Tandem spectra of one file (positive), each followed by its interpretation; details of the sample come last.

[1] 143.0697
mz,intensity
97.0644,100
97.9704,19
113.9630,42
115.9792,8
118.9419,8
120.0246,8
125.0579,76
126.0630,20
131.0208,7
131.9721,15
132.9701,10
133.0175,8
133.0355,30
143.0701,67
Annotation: Best ion formula, uncertain: C7H11O3+. This spectrum alone may not be enough to confirm it. Retention time: 0.9 min.

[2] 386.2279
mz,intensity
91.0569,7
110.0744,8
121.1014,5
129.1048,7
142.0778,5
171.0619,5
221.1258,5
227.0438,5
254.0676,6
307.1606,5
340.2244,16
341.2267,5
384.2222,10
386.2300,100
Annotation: Fragments with one fitting formula: 121.1014 C9H13+. No formula scored well. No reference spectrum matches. Retention time: 2.3 min.

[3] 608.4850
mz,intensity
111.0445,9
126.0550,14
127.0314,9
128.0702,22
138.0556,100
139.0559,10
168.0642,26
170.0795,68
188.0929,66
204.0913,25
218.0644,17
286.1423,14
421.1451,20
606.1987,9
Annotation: Fragments with one fitting formula: 128.0702 C6H10NO2+, 126.0550 C6H8NO2+. No formula scored well. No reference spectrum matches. Retention time: 2.1 min.

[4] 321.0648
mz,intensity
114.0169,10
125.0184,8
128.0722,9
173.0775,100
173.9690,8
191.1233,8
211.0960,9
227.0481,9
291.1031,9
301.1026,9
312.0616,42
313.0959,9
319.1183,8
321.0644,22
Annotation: No formula scored well. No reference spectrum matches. Retention time: 0.6 min.

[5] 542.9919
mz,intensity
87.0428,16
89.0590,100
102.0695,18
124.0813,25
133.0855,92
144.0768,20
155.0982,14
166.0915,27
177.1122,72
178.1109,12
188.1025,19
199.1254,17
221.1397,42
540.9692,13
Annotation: Fragments with one fitting formula: 133.0855 C6H13O3+, 89.0590 C4H9O2+. Commonly read as 133.0855 (polyethylene glycol unit), 89.0590 (polyethylene glycol unit), though other structures fit. No formula scored well. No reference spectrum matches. Retention time: 3.9 min.

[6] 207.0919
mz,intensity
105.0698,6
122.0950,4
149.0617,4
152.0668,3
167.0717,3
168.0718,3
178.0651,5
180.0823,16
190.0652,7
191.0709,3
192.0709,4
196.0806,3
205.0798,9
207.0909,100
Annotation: Ion formula C14H11N2+; adduct and structure open. This scan alone may not settle the call. Retention time: 4.3 min.

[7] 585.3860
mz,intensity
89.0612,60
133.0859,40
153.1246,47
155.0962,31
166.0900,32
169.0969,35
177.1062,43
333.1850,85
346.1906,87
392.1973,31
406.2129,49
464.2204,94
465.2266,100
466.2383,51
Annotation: Fragments with one fitting formula: 169.0969 C8H13N2O2+, 133.0859 C6H13O3+. Commonly read as 133.0859 (polyethylene glycol unit), though other structures fit. No formula scored well. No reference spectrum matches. Retention time: 4.3 min.

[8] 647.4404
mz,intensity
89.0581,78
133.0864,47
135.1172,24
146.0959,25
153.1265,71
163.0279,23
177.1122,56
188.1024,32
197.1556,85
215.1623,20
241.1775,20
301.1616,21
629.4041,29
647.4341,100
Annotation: Fragments with one fitting formula: 146.0959 C10H12N+. No formula scored well. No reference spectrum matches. Retention time: 4.3 min.

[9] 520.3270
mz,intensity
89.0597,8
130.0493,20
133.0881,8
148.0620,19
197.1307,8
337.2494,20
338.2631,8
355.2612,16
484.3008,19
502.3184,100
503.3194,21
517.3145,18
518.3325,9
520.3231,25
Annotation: Ion formula C29H46NO7+; adduct and structure open. Retention time: 4.7 min.

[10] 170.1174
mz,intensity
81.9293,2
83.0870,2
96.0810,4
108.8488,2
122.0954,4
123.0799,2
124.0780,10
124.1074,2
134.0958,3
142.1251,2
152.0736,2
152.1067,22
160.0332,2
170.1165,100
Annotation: C9H16NO2+; most likely C9H15NO2 as [M+H]+. No structure assigned. Confidence 0.83. Retention time: 2.4 min.
Peaks: 170.1165 precursor; 152.1067 C9H14NO+ (H2O lost); 134.0958 C9H12N+ (2 H2O lost); 123.0799 C8H11O+ (CH5NO lost); 122.0954 C8H12N+ (CH4O2 lost); 96.0810 C6H10N+ (C3H6O2 lost)

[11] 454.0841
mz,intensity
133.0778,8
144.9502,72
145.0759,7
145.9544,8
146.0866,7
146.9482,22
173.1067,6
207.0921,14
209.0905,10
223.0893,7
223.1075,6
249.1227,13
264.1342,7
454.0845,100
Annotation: Fragments with one fitting formula: 173.1067 C11H13N2+, 145.0759 C9H9N2+. No formula scored well. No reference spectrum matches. Retention time: 3.6 min.

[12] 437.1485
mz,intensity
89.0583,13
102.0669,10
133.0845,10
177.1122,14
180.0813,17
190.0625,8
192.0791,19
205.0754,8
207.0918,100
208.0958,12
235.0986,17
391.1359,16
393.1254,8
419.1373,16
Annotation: [M+H]+ of C22H21ClN6O2, probably Losartan carboxylic acid, CCCCc1nc(Cl)c(C(=O)O)n1Cc1ccc(-c2ccccc2-c2nn[nH]n2)cc1. Confidence 0.79. Retention time: 3.7 min.
Peaks: 419.1373 C22H20ClN6O+ (H2O lost); 235.0986 C13H16ClN2+; 205.0754 C14H9N2+; 192.0791 C14H10N+; 190.0625 C8H13ClNO2+
Ranked candidates for C22H21ClN6O2 [M+H]+: 79% Losartan carboxylic acid, CCCCc1nc(Cl)c(C(=O)O)n1Cc1ccc(-c2ccccc2-c2nn[nH]n2)cc1; 21% none of these

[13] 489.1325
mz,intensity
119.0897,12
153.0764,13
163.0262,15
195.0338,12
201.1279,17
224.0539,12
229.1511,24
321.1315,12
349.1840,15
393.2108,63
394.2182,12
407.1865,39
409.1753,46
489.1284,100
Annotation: Precursor loses SO3 to 409.1753. Fragments with one fitting formula: 153.0764 C6H9N4O+. No formula scored well. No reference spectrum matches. Retention time: 2.3 min.

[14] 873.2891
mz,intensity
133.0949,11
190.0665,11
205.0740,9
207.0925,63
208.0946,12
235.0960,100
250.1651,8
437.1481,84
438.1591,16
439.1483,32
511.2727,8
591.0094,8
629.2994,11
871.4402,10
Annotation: Ion formula C44H43Cl2N12O4+; adduct and structure open. This scan alone may not settle the call. Confidence 0.97. Retention time: 4.6 min.
Peaks: 250.1651 C12H20N5O+; 207.0925 C13H16Cl+; 205.0740 C8H14ClN2O2+

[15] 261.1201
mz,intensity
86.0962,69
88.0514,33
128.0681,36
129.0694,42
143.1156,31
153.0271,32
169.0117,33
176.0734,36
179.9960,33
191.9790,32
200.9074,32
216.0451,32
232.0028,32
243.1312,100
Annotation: Fragments with one fitting formula: 86.0962 C5H12N+. Commonly read as 86.0962 (leucine or isoleucine immonium), though other structures fit. No formula scored well. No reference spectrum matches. Retention time: 1.2 min.

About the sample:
Sample origin: Homo sapiens
Mass spectrometer: maXis impact HD
Material: stool (fecal swab)
Method: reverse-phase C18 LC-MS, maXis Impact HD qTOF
Extract: 90% ethanol-water
Project: American Gut Phase 1 - Metabolomics
Keywords: human, stool, fecal, metabolome
Accession: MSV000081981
